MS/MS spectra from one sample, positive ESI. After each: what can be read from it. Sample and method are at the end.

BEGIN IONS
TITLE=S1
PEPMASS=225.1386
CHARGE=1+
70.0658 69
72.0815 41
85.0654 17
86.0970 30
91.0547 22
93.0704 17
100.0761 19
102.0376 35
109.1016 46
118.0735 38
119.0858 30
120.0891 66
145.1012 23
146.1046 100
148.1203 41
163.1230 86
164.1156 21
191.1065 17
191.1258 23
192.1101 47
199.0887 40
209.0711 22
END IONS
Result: The ion is C15H17N2+. This scan alone may not settle the call. Much of the strong signal is not assigned to this ion. Observed at 8.6 min.

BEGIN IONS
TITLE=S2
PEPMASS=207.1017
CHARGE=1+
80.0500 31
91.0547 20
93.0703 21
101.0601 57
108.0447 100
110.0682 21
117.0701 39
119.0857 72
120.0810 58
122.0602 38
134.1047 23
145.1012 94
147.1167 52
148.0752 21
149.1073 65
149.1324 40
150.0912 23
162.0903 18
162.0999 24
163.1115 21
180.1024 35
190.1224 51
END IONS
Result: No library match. Formula: undetermined. Losses from the precursor: CO2 to 163.1115. By mass alone: 150.0912 C9H12NO+, 149.1073 C9H13N2+, 147.1167 C11H15+, 145.1012 C11H13+, 119.0857 C9H11+, 117.0701 C9H9+, 101.0601 C5H9O2+, 93.0703 C7H9+, 91.0547 C7H7+. Observed at 8.6 min.

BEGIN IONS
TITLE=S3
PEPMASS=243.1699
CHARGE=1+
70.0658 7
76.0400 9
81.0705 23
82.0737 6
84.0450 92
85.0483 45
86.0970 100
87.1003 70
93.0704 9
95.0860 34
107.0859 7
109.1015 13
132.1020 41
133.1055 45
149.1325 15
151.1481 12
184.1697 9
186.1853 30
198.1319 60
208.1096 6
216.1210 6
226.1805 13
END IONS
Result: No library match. Formula: undetermined. By mass alone: 151.1481 C11H19+, 132.1020 C6H14NO2+, 109.1015 C8H13+, 107.0859 C8H11+, 95.0860 C7H11+, 93.0704 C7H9+, 86.0970 C5H12N+, 84.0450 C4H6NO+, 81.0705 C6H9+. Observed at 8.6 min.

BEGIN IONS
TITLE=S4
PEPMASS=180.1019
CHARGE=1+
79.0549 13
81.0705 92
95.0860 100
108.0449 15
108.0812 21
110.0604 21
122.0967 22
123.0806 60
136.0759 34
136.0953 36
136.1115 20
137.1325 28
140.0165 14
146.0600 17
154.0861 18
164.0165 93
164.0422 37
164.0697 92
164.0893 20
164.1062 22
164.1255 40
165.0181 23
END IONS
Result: Ion C10H14NO2+, likely [M+H]+ of C10H13NO2; structure open. Confidence 0.80. Observed at 8.7 min.
Structure candidates for C10H13NO2 [M+H]+, most likely first: XMC, CNC(=O)Oc1cc(C)cc(C)c1: 0.24; none of these: 0.76
Peak assignments: 154.0861 C8H12NO2+ loss of C2H2; 146.0600 C9H8NO+ loss of CH6O; 136.1115 C9H14N+ loss of CO2; 136.0759 C8H10NO+ loss of C2H4O; 123.0806 C8H11O+ loss of C2H3NO; 122.0967 C8H12N+ loss of C2H2O2; 110.0604 C6H8NO+ loss of C4H6O; 108.0812 C7H10N+ loss of C3H4O2; 108.0449 C6H6NO+ loss of C4H8O; 95.0860 C7H11+ loss of C3H3NO2; 81.0705 C6H9+ loss of C4H5NO2; 79.0549 C6H7+

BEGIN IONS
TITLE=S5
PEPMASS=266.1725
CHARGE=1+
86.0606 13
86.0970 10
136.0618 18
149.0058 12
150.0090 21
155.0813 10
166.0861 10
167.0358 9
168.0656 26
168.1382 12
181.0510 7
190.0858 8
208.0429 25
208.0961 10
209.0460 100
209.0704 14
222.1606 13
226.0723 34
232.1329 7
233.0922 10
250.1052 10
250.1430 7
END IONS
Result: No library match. Formula: undetermined. By mass alone: 168.1382 C10H18NO+, 136.0618 C5H6N5+, 86.0970 C5H12N+, 86.0606 C4H8NO+. Observed at 8.7 min.

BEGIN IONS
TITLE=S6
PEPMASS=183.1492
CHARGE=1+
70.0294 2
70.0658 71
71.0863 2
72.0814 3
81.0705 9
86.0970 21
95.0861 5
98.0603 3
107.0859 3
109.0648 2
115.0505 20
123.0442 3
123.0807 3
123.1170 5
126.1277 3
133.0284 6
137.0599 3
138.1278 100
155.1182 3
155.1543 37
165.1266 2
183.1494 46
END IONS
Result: Ion C10H19N2O+, likely [M+H]+ of C10H18N2O; structure open. Class: Carboxylic acids and derivatives. Confidence 0.71. Observed at 8.7 min.
Peak assignments: 183.1494 precursor; 155.1543 C9H19N2+ loss of CO; 138.1278 C9H16N+ loss of CH3NO; 123.1170 C9H15+ loss of CH4N2O; 95.0861 C7H11+ loss of C3H8N2O; 86.0970 C5H12N+ loss of C5H7NO; 81.0705 C6H9+; 70.0658 C4H8N+

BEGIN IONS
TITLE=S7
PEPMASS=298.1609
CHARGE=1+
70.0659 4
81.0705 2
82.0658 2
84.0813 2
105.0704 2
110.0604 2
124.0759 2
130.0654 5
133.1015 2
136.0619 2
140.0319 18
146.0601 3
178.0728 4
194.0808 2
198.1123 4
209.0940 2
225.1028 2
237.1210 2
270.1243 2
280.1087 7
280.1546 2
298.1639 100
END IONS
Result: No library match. Formula: undetermined. By mass alone: 136.0619 C5H6N5+, 133.1015 C10H13+, 130.0654 C9H8N+, 105.0704 C8H9+, 84.0813 C5H10N+, 82.0658 C5H8N+, 81.0705 C6H9+. Observed at 8.7 min.

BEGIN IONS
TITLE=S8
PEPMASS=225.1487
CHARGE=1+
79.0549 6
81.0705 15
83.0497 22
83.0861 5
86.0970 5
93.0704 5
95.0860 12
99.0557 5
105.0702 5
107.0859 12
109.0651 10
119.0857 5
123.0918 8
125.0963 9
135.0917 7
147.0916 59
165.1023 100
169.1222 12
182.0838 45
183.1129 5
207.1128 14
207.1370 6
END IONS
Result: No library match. Formula: undetermined. By mass alone: 169.1222 C10H17O2+, 165.1023 C9H13N2O+, 125.0963 C8H13O+, 109.0651 C7H9O+, 107.0859 C8H11+, 95.0860 C7H11+, 86.0970 C5H12N+, 83.0497 C5H7O+, 81.0705 C6H9+, 79.0549 C6H7+. Observed at 8.7 min.

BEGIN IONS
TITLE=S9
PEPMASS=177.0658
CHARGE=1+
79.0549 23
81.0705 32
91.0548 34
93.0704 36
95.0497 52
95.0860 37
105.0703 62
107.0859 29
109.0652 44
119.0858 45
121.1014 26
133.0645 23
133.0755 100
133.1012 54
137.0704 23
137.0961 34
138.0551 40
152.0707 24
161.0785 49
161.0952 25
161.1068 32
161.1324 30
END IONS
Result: Ion C9H9N2O2+, likely [M+H]+ of C9H8N2O2; structure open. Observed at 8.7 min.

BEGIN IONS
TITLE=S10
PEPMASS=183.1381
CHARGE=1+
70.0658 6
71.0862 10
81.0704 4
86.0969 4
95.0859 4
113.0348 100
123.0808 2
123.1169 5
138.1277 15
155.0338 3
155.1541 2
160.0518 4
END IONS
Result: Ion formula probably C11H19O2+. Much of the strong signal is not assigned to this ion. Observed at 8.7 min.

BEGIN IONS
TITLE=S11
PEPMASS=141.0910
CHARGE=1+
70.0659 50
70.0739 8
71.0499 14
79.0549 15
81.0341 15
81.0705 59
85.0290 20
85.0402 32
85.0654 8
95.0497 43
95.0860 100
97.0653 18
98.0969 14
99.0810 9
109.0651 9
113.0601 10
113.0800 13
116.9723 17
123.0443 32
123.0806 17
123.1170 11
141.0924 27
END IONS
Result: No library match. Formula: undetermined. Losses from the precursor: CH2O2 to 95.0860, C2H6O to 95.0497, C4H8 to 85.0290, C2H4O2 to 81.0705. By mass alone: 123.0806 C8H11O+, 113.0601 C6H9O2+, 109.0651 C7H9O+, 99.0810 C6H11O+, 97.0653 C6H9O+, 95.0860 C7H11+, 95.0497 C6H7O+, 85.0654 C5H9O+, 85.0402 C3H5N2O+, 85.0290 C4H5O2+, 81.0705 C6H9+, 81.0341 C5H5O+. Observed at 8.7 min.

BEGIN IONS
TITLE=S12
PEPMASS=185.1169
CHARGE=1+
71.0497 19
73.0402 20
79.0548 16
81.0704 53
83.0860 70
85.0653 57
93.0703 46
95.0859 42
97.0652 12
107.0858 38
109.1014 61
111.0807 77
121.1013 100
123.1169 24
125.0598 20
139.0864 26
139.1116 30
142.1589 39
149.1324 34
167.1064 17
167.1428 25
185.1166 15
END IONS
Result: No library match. Formula: undetermined. Losses from the precursor: H2O to 167.1064, CH2O2 to 139.1116, CH2O2 + H2O to 121.1013. By mass alone: 139.1116 C9H15O+, 139.0864 C7H11N2O+, 125.0598 C7H9O2+, 123.1169 C9H15+, 121.1013 C9H13+, 111.0807 C7H11O+, 109.1014 C8H13+, 107.0858 C8H11+, 97.0652 C6H9O+, 95.0859 C7H11+, 93.0703 C7H9+, 85.0653 C5H9O+, 83.0860 C6H11+, 81.0704 C6H9+, 79.0548 C6H7+, 71.0497 C4H7O+. Observed at 8.7 min.

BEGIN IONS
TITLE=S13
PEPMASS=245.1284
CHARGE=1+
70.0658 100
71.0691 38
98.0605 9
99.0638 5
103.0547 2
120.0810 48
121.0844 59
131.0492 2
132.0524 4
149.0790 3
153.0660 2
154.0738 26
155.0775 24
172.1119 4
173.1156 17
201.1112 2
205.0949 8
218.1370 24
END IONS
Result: Likely cyclo(L-Phe-D-Pro), O=C1NC(Cc2ccccc2)C(=O)N2CCCC12 or a close isomer (C14H16N2O2, [M+H]+). Class: Carboxylic acids and derivatives. Confidence 0.88. Observed at 8.7 min.
Structure candidates for C14H16N2O2 [M+H]+, most likely first: cyclo(L-Phe-D-Pro), O=C1NC(Cc2ccccc2)C(=O)N2CCCC12: 0.88; none of these: 0.12
Peak assignments: 154.0738 C7H10N2O2+•; 120.0810 C8H10N+; 98.0605 C5H8NO+; 70.0658 C4H8N+

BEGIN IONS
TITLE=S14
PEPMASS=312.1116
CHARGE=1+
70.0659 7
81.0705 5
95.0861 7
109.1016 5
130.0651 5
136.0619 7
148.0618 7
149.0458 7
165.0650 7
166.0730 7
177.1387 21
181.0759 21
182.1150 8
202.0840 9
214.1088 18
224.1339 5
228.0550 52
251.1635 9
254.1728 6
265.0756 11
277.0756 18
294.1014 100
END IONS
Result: Ion formula probably C12H18N5O3S+. This scan alone may not settle the call. Confidence 0.67. Observed at 8.8 min.
Peak assignments: 277.0756 C12H13N4O2S+ loss of H2O + NH3; 265.0756 C11H13N4O2S+ loss of CH5NO; 228.0550 C7H10N5O2S+ loss of C5H8O; 214.1088 C11H12N5+ loss of CH6O3S; 181.0759 C4H13N4O2S+; 177.1387 C11H17N2+; 166.0730 C6H8N5O+; 149.0458 C6H5N4O+; 148.0618 C6H6N5+; 136.0619 C5H6N5+; 130.0651 C9H8N+; 109.1016 C8H13+; 95.0861 C7H11+; 81.0705 C6H9+; 70.0659 C4H8N+

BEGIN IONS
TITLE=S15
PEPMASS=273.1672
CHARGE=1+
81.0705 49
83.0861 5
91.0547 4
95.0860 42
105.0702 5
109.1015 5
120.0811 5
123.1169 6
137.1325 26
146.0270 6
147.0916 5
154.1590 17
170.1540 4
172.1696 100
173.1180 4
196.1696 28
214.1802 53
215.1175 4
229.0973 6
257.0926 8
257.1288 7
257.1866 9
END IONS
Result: Ion formula probably C12H26NaO5+. This ion alone may not settle the call. Much of the strong signal is not assigned to this ion. Observed at 8.8 min.

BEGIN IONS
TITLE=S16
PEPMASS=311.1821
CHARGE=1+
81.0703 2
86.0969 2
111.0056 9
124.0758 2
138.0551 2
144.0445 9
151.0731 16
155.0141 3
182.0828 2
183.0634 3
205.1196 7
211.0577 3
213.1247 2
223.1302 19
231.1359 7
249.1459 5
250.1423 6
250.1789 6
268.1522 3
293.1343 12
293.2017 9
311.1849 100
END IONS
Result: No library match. Formula: undetermined. By mass alone: 86.0969 C5H12N+, 81.0703 C6H9+. Observed at 8.8 min.

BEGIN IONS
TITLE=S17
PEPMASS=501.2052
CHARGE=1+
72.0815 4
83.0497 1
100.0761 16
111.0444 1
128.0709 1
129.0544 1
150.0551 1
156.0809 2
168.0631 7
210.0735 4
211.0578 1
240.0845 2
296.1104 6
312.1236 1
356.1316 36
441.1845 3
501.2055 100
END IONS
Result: Ion C20H34N2NaO11+, likely [M+Na]+ of C20H34N2O11; structure open. Class: Carboxylic acids and derivatives. Confidence 0.75. Observed at 8.8 min.
Peak assignments: 501.2055 precursor; 441.1845 C18H30N2NaO9+ loss of C2H4O2; 356.1316 C14H23NNaO8+; 296.1104 C12H19NNaO6+; 240.0845 C9H15NNaO5+; 210.0735 C8H13NNaO4+; 168.0631 C6H11NNaO3+; 156.0809 C11H10N+; 100.0761 C5H10NO+; 72.0815 C4H10N+

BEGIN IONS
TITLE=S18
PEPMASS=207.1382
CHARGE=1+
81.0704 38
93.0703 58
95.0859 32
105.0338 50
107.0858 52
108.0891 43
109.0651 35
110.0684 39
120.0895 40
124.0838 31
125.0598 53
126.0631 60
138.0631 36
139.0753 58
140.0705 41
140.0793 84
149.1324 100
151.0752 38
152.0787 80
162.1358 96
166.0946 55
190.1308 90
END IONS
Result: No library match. Formula: undetermined. Losses from the precursor: C4H8 to 151.0752, C5H8 to 139.0753. By mass alone: 149.1324 C11H17+, 125.0598 C7H9O2+, 109.0651 C7H9O+, 107.0858 C8H11+, 95.0859 C7H11+, 93.0703 C7H9+, 81.0704 C6H9+. Observed at 8.8 min.

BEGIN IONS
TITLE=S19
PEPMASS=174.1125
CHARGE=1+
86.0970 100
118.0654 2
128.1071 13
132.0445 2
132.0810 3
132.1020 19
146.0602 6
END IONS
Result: [M+H]+ of C8H15NO3; a weak lead is N-acetyl-l-leucine, CC(=O)NC(CC(C)C)C(=O)O or something close to it. Class: Carboxylic acids and derivatives. Confidence 0.62. Observed at 8.8 min.
Structure candidates for C8H15NO3 [M+H]+, most likely first: N-acetyl-l-leucine, CC(=O)NC(CC(C)C)C(=O)O: 0.62; N-Acetyl-allo-isoleucine, CCC(C)C(NC(C)=O)C(=O)O: 0.06; N-acetyl-d-norleucine, CCCCC(NC(C)=O)C(=O)O: 0.06; none of these: 0.26
Peak assignments: 132.1020 C6H14NO2+ loss of C2H2O; 128.1071 C7H14NO+ loss of CH2O2; 86.0970 C5H12N+ loss of C3H4O3

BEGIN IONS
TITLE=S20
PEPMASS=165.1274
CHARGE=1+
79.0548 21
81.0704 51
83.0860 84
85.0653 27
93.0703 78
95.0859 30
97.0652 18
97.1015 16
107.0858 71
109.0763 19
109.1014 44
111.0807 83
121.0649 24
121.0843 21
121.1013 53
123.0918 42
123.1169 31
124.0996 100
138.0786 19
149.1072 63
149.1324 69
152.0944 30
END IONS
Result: The ion is C11H17O+. Confidence 0.97. Observed at 8.8 min.
Peak assignments: 123.1169 C9H15+ loss of C2H2O; 121.1013 C9H13+ loss of C2H4O; 121.0649 C8H9O+ loss of C3H8; 111.0807 C7H11O+ loss of C4H6; 109.1014 C8H13+ loss of C3H4O; 107.0858 C8H11+ loss of C3H6O; 97.1015 C7H13+ loss of C4H4O; 97.0652 C6H9O+ loss of C5H8; 95.0859 C7H11+ loss of C4H6O; 93.0703 C7H9+ loss of C4H8O; 85.0653 C5H9O+ loss of C6H8; 83.0860 C6H11+ loss of C5H6O; 81.0704 C6H9+ loss of C5H8O; 79.0548 C6H7+ loss of C5H10O

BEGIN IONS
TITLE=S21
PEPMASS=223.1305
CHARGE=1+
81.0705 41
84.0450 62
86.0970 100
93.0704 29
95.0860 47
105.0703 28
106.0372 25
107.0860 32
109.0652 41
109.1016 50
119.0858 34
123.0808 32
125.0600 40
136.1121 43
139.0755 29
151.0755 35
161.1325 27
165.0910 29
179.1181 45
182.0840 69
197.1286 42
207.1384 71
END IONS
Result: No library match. Formula: undetermined. By mass alone: 109.1016 C8H13+, 95.0860 C7H11+, 86.0970 C5H12N+, 81.0705 C6H9+. Observed at 8.9 min.

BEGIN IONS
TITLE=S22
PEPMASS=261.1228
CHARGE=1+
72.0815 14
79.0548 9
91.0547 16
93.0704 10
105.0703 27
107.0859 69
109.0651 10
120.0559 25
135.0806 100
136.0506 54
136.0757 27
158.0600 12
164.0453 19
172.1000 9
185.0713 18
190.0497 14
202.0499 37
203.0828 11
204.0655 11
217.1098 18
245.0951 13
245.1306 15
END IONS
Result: [M+H]+ of C14H16N2O3; a weak lead is cyclo(tyrosyl-prolyl), O=C1NC(Cc2ccc(O)cc2)C(=O)N2CCCC12 or something close to it. This scan alone may not settle the call. Confidence 0.62. Observed at 8.9 min.
Structure candidates for C14H16N2O3 [M+H]+, most likely first: cyclo(tyrosyl-prolyl), O=C1NC(Cc2ccc(O)cc2)C(=O)N2CCCC12: 0.62; 3S-hydroxylcyclo(S-Pro-S-Phe), O=C1NC(Cc2ccccc2)C(=O)N2C(O)CCC12: 0.03; none of these: 0.35
Peak assignments: 217.1098 C13H15NO2+•; 204.0655 C11H10NO3+ loss of C3H7N; 203.0828 C11H11N2O2+ loss of C3H6O; 202.0499 C11H8NO3+ loss of C3H9N; 190.0497 C10H8NO3+ loss of C4H9N; 185.0713 C11H9N2O+ loss of C3H8O2; 158.0600 C10H8NO+; 136.0757 C8H10NO+; 135.0806 C9H11O+; 109.0651 C7H9O+; 107.0859 C8H11+; 105.0703 C8H9+; 93.0704 C7H9+; 91.0547 C7H7+; 79.0548 C6H7+; 72.0815 C4H10N+

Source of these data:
Species: Streptomyces scabies
Instrument: Q Exactive
Sample metadata: extract: methanol; medium: YMS; genotype: knockout
Project: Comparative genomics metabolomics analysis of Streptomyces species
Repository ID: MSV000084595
